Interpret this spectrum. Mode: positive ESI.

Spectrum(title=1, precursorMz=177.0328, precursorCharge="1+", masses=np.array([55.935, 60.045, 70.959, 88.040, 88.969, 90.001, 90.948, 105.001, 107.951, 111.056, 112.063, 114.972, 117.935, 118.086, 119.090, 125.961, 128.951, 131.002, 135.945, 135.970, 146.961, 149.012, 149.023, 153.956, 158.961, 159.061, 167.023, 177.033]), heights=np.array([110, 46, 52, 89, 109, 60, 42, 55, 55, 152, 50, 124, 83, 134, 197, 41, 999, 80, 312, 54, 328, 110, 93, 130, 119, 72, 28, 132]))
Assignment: Small ions: 111.056 C5H7N2O+, 88.040 C3H6NO2+. Retention 209 s.

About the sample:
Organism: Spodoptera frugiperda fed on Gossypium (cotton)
Instrument: Q Exactive
Preparation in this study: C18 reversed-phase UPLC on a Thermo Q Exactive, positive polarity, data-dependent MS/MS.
Material: larval midgut content
Method: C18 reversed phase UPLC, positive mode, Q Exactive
Project: Massive Cotton pos gutcontent faeces
